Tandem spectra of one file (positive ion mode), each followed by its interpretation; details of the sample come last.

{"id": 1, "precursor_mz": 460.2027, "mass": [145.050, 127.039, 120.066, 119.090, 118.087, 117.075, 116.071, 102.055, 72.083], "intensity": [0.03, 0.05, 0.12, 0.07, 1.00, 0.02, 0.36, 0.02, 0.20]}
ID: Small ions: 120.066 C4H10NO3+, 118.087 C5H12NO2+, 116.071 C5H10NO2+. Tentative formulas, best first: C17H34NO13+, score 0.48; C21H34NO8S+, score 0.08. tR 0.3 min.

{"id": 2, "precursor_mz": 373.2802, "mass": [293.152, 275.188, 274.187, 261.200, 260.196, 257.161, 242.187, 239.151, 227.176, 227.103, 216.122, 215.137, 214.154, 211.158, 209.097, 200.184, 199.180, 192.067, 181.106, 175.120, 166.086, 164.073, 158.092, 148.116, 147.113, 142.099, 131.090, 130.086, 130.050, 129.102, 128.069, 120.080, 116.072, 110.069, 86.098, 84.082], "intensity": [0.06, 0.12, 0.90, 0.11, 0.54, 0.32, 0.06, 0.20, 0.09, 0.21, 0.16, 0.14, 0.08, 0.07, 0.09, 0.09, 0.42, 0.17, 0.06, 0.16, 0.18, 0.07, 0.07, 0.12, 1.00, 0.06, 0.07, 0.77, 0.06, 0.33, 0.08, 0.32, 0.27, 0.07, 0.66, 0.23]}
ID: [M+H]+ of C18H36N4O4; probably isoleucylisoleucyllysine, CCC(C)C(N)C(=O)NC(C(=O)NC(CCCCN)C(=O)O)C(C)CC or a near isomer. (p = 0.87). tR 0.5 min.
Peak formulas, by exact mass: 86.098 = C5H12N+; 116.072 = C5H10NO2+; 120.080 = C8H10N+; 129.102 = C6H13N2O+; 130.050 = C5H8NO3+; 130.086 = C6H12NO2+; 142.099 = C6H12N3O+; 147.113 = C6H15N2O2+; 158.092 = C6H12N3O2+; 166.086 = C9H12NO2+; 175.120 = C6H15N4O2+; 192.067 = C10H10NO3+; 227.176 = C12H23N2O2+; 239.151 = C13H21NO3+•; 242.187 = C12H24N3O2+; 257.161 = C11H21N4O3+; 260.196 = C12H26N3O3+

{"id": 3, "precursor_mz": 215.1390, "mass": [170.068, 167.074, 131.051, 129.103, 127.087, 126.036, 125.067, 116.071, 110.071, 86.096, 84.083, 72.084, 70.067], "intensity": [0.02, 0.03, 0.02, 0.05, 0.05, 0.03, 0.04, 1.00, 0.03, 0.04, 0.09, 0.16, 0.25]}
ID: Tentatively Valylproline, CC(C)C(N)C(=O)N1CCCC1C(=O)O or a related isomer (C10H18N2O3, [M+H]+). Class: Carboxylic acids and derivatives. This scan alone may not settle the call. (p = 0.57). tR 0.6 min.
Structure candidates for C10H18N2O3 [M+H]+, most likely first: Valylproline, CC(C)C(N)C(=O)N1CCCC1C(=O)O: 0.57; something else: 0.43
Peak formulas, by exact mass: 116.071 = C5H10NO2+; 127.087 = C6H11N2O+; 129.103 = C6H13N2O+

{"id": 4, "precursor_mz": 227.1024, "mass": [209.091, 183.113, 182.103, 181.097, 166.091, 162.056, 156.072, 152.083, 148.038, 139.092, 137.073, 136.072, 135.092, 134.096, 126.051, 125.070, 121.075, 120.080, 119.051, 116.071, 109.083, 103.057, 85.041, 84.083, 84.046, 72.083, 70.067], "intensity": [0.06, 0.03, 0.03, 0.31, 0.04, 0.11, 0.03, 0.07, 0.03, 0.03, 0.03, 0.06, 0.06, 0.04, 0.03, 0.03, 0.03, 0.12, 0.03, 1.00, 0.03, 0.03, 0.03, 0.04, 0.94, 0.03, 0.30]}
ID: Tentatively PyroGlu-Pro, O=C1CCC(C(=O)N2CCCC2C(=O)O)N1 or a related isomer (C10H14N2O4, [M+H]+). Class: Carboxylic acids and derivatives. (p = 0.56). tR 0.5 min.
Structure candidates, most likely first: PyroGlu-Pro, O=C1CCC(C(=O)N2CCCC2C(=O)O)N1 as [M+H]+: 0.56; Glu-Pro, NC(CCC(=O)O)C(=O)N1CCCC1C(=O)O as [M+H-H2O]+: 0.06; something else: 0.38
Peak formulas, by exact mass: 116.071 = C5H10NO2+; 120.080 = C8H10N+; 135.092 = C8H11N2+; 162.056 = C9H8NO2+; 181.097 = C9H13N2O2+; 209.091 = C10H13N2O3+

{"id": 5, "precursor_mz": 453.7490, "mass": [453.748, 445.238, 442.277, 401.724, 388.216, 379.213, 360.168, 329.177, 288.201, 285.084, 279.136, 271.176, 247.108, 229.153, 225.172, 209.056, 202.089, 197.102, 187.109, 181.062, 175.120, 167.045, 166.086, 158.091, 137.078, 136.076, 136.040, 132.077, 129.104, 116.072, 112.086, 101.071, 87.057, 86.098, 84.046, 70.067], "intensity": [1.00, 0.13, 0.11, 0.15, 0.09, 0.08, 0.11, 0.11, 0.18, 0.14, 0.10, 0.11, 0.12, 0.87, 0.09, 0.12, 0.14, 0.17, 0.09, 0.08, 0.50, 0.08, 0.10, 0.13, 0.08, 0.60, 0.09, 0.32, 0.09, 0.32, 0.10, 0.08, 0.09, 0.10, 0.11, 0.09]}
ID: Small ions: 116.072 C5H10NO2+, 101.071 C4H9N2O+, 84.046 C4H6NO+. tR 0.8 min.

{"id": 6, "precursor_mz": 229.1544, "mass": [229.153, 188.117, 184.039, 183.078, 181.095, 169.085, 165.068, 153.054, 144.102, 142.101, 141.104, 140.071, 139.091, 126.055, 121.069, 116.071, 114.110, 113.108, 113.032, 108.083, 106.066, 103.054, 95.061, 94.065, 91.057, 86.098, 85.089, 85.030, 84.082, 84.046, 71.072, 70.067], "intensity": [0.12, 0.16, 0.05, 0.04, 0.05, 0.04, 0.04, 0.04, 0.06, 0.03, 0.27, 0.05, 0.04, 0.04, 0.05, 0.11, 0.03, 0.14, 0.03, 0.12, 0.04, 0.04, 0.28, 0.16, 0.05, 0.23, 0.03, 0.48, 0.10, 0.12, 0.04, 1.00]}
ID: Best ion formula, uncertain: C11H21N2O3+. tR 0.7 min.

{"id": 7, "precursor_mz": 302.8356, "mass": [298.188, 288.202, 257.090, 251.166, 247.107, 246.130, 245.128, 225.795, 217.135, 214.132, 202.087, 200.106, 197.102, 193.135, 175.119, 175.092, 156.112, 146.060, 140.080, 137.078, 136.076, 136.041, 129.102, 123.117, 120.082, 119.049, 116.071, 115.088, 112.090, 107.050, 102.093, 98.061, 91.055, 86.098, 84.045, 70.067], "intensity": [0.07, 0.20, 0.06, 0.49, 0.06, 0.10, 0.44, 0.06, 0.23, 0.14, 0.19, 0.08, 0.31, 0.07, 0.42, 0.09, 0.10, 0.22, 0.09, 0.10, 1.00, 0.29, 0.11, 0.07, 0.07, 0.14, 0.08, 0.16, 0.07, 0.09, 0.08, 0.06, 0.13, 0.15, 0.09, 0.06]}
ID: Small ions: 98.061 C5H8NO+, 91.055 C7H7+, 86.098 C5H12N+, 84.045 C4H6NO+. Often a marker: 86.098 (leucine or isoleucine immonium); isomers are possible. tR 0.8 min.

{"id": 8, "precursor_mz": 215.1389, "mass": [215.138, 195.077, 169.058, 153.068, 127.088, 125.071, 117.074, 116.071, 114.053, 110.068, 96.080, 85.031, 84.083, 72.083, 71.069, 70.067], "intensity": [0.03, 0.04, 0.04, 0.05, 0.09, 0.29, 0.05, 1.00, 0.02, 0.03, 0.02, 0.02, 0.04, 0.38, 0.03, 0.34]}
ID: Ion C10H19N2O3+, likely [M+H]+ of C10H18N2O3; structure open. Class: Carboxylic acids and derivatives. This scan alone may not settle the call. (p = 0.93). tR 0.4 min.
Peak formulas, by exact mass: 116.071 = C5H10NO2+; 125.071 = C6H9N2O+; 127.088 = C6H11N2O+; 215.138 = precursor

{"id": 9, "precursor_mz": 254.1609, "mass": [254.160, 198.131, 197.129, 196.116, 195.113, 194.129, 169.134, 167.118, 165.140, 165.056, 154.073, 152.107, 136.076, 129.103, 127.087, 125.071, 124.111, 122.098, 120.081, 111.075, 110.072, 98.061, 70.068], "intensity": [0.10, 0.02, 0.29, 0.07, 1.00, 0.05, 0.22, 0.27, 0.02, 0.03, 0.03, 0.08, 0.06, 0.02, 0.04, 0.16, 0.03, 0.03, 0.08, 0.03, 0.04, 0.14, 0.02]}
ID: Best ion formula, uncertain: C11H20N5O2+. (p = 0.82). tR 0.4 min.
Peak formulas, by exact mass: 98.061 = C5H8NO+; 110.072 = C5H8N3+; 120.081 = C8H10N+; 125.071 = C6H9N2O+; 136.076 = C8H10NO+; 152.107 = C9H14NO+; 167.118 = C9H15N2O+; 169.134 = C9H17N2O+; 194.129 = C10H16N3O+; 195.113 = C10H15N2O2+; 197.129 = C10H17N2O2+

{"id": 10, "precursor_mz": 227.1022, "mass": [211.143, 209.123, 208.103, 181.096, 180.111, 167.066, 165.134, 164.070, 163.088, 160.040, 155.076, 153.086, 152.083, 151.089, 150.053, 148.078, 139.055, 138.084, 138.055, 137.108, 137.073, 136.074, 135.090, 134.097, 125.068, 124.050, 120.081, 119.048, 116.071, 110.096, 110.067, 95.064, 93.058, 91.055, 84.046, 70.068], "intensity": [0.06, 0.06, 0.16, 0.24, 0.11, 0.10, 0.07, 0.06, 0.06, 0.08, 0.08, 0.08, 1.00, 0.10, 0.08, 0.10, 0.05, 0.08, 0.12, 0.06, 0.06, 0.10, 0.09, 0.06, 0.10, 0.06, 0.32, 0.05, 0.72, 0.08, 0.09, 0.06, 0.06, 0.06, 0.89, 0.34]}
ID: Ion C10H15N2O4+, likely [M+H]+ of C10H14N2O4; structure open. (p = 0.80). tR 0.5 min.
Peak formulas, by exact mass: 91.055 = C7H7+; 110.096 = C7H12N+; 116.071 = C5H10NO2+; 120.081 = C8H10N+; 134.097 = C9H12N+; 137.108 = C8H13N2+; 138.055 = C7H8NO2+; 152.083 = C9H12O2+•; 160.040 = C9H6NO2+; 163.088 = C9H11N2O+

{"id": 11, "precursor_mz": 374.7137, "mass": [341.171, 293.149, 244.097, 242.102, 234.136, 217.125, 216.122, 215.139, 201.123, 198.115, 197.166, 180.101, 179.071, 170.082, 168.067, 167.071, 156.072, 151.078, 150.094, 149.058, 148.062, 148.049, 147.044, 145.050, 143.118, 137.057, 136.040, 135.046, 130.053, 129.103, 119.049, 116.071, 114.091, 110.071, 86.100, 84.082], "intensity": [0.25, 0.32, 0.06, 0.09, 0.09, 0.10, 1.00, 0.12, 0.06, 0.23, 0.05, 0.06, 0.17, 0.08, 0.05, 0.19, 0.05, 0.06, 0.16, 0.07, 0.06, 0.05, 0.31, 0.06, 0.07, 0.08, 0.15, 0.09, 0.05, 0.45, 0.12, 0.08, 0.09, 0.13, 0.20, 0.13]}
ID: Small ions: 170.082 C8H12NO3+, 116.071 C5H10NO2+. tR 0.7 min.

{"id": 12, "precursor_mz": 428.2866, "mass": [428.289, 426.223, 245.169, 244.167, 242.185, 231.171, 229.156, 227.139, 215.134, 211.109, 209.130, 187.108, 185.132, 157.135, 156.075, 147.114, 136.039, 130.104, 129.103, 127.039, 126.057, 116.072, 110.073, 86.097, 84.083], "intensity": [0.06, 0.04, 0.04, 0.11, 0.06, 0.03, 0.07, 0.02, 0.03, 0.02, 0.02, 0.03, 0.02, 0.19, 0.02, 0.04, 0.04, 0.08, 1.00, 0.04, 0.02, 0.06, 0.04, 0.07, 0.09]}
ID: Small ions: 157.135 C8H17N2O+, 86.097 C5H12N+. tR 0.7 min.

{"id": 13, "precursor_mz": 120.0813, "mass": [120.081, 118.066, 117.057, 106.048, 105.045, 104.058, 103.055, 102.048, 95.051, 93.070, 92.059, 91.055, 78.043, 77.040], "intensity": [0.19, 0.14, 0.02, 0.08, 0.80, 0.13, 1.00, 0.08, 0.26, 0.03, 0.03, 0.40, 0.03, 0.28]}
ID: Composition C8H10N+; not identified further. This scan alone may not settle the call. tR 0.5 min.

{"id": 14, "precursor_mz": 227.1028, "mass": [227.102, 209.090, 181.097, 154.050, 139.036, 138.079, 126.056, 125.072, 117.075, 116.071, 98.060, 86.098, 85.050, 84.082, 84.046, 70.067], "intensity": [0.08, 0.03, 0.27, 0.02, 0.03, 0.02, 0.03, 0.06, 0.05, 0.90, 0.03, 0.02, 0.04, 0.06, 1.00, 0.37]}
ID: Composition C10H15N2O4+; not identified further. This scan alone may not settle the call. Much of the strong signal is not assigned to this ion. tR 0.6 min.

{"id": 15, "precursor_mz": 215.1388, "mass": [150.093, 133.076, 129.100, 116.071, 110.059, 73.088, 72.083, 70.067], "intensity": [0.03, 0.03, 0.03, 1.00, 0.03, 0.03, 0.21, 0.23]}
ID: [M+H]+ of C10H18N2O3; probably Valylproline, CC(C)C(N)C(=O)N1CCCC1C(=O)O or a near isomer. Class: Carboxylic acids and derivatives. (p = 0.76). tR 0.5 min.
Structure candidates for C10H18N2O3 [M+H]+, most likely first: Valylproline, CC(C)C(N)C(=O)N1CCCC1C(=O)O: 0.76; something else: 0.24
Peak formulas, by exact mass: 116.071 = C5H10NO2+

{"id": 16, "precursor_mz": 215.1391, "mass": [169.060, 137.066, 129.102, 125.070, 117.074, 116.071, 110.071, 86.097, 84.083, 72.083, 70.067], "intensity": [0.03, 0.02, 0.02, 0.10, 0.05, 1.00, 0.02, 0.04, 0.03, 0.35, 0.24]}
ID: Ion C10H19N2O3+, likely [M+H]+ of C10H18N2O3; structure open. This scan alone may not settle the call. (p = 0.93). tR 0.4 min.
Peak formulas, by exact mass: 116.071 = C5H10NO2+

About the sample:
Source given for the study: food metagenome
MS platform: maXis
Method: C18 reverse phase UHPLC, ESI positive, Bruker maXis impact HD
Food category: food_source_plant
Material: Tempeh_fermented_soybean_product
Extract: ethanol-water (19:1)
Setting: solid material, frozen
Study: GFOP - Food - Beverage - Data set 1
Keywords: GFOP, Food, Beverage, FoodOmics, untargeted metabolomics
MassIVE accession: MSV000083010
